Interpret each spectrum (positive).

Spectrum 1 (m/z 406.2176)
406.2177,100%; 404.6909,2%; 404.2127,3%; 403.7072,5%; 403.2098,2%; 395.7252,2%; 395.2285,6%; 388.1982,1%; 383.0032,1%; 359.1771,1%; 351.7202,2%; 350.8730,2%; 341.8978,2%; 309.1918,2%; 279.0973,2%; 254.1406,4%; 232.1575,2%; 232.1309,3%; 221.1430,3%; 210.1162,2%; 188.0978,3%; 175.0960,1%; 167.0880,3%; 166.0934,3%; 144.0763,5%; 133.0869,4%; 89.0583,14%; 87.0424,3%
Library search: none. No formula scored well. Small ions: 144.0763 C5H10N3O2+. tR 3.2 min.

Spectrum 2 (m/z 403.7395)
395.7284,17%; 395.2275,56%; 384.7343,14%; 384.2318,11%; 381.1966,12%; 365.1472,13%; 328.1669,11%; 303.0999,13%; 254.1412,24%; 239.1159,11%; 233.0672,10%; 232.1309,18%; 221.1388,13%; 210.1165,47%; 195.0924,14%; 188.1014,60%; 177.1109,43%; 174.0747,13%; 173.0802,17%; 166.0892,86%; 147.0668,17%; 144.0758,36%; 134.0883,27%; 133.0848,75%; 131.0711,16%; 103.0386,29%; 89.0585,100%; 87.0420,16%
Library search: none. No formula scored well. Small ions: 144.0758 C5H10N3O2+, 103.0386 C4H7O3+, 89.0585 C4H9O2+. Often a marker: 89.0585 (polyethylene glycol unit); isomers are possible. tR 3.2 min.

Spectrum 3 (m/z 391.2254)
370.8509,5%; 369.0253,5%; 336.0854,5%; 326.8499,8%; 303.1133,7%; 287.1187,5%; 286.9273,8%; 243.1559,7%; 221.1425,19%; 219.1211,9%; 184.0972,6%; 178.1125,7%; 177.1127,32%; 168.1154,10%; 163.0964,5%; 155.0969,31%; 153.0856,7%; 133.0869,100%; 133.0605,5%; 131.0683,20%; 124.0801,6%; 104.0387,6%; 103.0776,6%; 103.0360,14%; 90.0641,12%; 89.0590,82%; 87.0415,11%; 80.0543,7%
Likely magnesium adduct ion: MgC14H36N2O7Na+. (p = 0.58). tR 3.3 min.

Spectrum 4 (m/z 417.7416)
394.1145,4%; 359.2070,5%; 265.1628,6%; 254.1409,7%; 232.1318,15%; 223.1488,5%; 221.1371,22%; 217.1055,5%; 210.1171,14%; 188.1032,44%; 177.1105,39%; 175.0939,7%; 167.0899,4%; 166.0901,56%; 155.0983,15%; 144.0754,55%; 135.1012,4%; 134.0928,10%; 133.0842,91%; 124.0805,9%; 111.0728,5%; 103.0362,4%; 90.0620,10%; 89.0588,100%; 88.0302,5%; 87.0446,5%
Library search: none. No formula scored well. Small ions: 89.0588 C4H9O2+, 87.0446 C4H7O2+. Often a marker: 89.0588 (polyethylene glycol unit); isomers are possible. tR 3.3 min.

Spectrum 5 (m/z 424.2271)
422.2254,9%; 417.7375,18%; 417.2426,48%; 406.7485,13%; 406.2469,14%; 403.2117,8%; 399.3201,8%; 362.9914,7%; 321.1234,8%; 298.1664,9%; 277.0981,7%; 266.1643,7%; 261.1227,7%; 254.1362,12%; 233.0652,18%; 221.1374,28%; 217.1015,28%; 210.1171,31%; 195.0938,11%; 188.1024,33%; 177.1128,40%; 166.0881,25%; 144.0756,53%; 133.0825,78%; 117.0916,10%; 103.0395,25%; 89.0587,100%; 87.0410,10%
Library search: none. No formula scored well. Small ions: 144.0756 C5H10N3O2+, 117.0916 C6H13O2+, 103.0395 C4H7O3+, 89.0587 C4H9O2+. Often a marker: 89.0587 (polyethylene glycol unit); isomers are possible. tR 3.3 min.

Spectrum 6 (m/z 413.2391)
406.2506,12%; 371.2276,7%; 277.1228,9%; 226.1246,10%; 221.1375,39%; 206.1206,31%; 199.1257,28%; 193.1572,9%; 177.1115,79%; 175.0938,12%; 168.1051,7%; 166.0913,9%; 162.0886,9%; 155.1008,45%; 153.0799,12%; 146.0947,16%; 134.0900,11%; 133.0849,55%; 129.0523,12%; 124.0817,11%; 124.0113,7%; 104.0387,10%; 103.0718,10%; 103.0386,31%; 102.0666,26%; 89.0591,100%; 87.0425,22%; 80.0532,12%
Likely magnesium adduct ion: MgC15H39N3O6S+. (p = 0.61). tR 3.3 min.

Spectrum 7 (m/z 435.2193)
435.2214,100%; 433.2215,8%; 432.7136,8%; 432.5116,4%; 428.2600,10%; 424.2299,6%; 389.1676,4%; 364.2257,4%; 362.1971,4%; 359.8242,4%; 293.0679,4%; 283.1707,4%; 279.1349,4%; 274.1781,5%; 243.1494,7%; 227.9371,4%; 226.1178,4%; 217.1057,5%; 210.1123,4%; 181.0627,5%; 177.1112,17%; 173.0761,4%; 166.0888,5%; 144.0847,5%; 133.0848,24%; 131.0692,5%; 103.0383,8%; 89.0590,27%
Ion formula probably C18H36NaO10+. This ion alone may not settle the call. (p = 0.81). tR 3.3 min.
Fragment ions: 435.2214 C18H36NaO10+ (precursor) | 217.1057 C10H17O5+ | 133.0848 C6H13O3+ | 131.0692 C6H11O3+ | 103.0383 C4H7O3+ | 89.0590 C4H9O2+

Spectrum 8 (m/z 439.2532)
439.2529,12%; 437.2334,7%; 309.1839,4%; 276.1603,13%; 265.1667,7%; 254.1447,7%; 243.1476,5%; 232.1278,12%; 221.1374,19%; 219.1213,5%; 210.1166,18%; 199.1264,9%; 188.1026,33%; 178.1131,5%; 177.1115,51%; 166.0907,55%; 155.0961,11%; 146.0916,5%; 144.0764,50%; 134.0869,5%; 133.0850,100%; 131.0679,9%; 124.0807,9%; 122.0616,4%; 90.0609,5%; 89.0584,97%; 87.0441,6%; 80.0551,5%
Ion formula probably C20H39O10+. This ion alone may not settle the call. tR 3.3 min.

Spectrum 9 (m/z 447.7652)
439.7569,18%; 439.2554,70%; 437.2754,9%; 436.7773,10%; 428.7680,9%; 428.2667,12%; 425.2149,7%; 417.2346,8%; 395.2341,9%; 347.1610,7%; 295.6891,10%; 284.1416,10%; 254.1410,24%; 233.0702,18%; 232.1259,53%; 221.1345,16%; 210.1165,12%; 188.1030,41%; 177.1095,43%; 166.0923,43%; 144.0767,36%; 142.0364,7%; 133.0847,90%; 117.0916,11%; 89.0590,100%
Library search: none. No formula scored well. Small ions: 117.0916 C6H13O2+, 89.0590 C4H9O2+. Often a marker: 89.0590 (polyethylene glycol unit); isomers are possible. tR 3.3 min.

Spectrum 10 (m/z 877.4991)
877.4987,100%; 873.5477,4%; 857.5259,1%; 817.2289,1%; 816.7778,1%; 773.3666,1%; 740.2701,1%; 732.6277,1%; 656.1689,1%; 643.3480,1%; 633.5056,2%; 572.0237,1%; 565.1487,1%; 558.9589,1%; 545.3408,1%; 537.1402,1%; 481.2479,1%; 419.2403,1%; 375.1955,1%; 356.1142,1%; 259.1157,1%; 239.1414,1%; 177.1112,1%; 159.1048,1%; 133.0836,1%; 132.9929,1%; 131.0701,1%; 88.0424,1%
Ion formula probably C38H78NaO20+. This ion alone may not settle the call. tR 3.3 min.

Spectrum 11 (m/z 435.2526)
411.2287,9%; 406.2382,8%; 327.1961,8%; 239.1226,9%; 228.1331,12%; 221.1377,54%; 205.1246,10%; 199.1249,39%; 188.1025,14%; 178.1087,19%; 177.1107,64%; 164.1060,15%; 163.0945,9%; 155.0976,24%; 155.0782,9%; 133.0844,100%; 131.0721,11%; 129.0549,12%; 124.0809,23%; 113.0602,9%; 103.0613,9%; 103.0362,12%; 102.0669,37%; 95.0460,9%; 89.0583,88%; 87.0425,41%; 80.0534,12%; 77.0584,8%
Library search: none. No formula scored well. Small ions: 129.0549 C6H9O3+, 113.0602 C6H9O2+. tR 3.3 min.

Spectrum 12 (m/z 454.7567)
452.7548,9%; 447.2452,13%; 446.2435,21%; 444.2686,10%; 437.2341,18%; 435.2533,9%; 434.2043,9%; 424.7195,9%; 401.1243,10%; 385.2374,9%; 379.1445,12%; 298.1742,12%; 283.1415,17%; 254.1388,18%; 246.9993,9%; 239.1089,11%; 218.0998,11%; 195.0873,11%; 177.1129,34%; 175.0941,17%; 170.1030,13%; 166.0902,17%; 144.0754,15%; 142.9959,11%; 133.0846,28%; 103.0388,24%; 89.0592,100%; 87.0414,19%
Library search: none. No formula scored well. Small ions: 170.1030 C6H12N5O+, 103.0388 C4H7O3+, 89.0592 C4H9O2+. Often a marker: 89.0592 (polyethylene glycol unit); isomers are possible. tR 3.3 min.

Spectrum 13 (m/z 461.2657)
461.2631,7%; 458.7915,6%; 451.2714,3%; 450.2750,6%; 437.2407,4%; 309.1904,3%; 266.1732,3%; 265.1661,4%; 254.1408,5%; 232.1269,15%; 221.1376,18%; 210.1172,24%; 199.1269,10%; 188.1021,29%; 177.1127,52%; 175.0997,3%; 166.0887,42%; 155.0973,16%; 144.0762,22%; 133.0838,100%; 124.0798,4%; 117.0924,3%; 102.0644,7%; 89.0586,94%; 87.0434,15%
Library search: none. No formula scored well. Small ions: 144.0762 C5H10N3O2+, 89.0586 C4H9O2+, 87.0434 C4H7O2+. Often a marker: 89.0586 (polyethylene glycol unit); isomers are possible. tR 3.4 min.

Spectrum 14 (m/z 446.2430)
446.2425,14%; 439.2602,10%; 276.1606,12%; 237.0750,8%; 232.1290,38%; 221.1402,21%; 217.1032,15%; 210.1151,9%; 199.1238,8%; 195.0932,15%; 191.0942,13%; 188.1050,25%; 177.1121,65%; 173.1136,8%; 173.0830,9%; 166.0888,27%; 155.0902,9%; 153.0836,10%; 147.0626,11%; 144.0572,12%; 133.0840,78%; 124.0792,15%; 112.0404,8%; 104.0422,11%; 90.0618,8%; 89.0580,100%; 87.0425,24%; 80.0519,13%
Likely magnesium adduct ion: MgC14H38N4O10+. (p = 0.69). tR 3.4 min.

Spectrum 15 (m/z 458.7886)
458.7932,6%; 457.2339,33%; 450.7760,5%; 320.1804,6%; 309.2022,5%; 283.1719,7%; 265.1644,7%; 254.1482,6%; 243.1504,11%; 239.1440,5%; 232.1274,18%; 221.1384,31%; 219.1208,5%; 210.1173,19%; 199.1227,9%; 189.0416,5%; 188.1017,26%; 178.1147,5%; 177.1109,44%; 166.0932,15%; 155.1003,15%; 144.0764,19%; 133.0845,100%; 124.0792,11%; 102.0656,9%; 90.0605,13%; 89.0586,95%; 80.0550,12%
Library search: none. No formula scored well. Small ions: 102.0656 C3H8N3O+, 89.0586 C4H9O2+. Often a marker: 89.0586 (polyethylene glycol unit); isomers are possible. tR 3.4 min.

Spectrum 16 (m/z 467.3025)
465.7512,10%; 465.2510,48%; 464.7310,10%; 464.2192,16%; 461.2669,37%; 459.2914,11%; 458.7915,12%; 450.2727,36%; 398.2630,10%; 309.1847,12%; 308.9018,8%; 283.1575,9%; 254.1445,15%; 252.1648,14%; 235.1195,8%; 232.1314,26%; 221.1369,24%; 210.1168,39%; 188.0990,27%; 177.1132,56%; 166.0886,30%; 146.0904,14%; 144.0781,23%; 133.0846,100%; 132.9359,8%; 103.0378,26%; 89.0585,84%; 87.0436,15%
Ion formula probably C26H43O7+. This scan alone may not settle the call. tR 3.4 min.

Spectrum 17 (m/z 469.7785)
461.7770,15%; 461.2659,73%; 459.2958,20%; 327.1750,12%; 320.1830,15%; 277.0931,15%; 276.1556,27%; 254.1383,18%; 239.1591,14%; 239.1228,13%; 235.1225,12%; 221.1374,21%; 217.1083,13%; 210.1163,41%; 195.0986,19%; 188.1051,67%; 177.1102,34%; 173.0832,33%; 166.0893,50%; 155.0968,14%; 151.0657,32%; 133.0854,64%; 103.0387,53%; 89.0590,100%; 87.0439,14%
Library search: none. No formula scored well. Small ions: 103.0387 C4H7O3+, 89.0590 C4H9O2+, 87.0439 C4H7O2+. Often a marker: 89.0590 (polyethylene glycol unit); isomers are possible. tR 3.4 min.

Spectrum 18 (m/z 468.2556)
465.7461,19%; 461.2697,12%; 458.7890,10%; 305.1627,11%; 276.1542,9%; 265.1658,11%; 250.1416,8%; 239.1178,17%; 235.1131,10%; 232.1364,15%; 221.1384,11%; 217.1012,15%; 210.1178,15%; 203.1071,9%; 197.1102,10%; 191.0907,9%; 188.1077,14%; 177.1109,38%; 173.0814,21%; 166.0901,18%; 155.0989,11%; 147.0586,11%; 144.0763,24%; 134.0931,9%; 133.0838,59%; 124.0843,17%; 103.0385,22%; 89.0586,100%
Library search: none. No formula scored well. Small ions: 144.0763 C5H10N3O2+, 103.0385 C4H7O3+, 89.0586 C4H9O2+. Often a marker: 89.0586 (polyethylene glycol unit); isomers are possible. tR 3.4 min.

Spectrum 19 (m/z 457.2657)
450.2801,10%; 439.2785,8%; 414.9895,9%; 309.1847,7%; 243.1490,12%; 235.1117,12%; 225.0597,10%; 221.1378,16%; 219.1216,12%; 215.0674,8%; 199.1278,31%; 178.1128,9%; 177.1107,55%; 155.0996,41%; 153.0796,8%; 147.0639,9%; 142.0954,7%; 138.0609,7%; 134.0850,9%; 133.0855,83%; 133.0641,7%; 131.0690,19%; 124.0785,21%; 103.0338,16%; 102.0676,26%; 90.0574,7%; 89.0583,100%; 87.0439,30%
The ion is C20H41O11+. This scan alone may not settle the call. tR 3.4 min.

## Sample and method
Source: Homo sapiens
Instrument: maXis impact HD
This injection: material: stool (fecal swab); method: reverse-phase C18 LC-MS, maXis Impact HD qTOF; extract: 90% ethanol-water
Study: American Gut Phase 1 - Metabolomics
Accession: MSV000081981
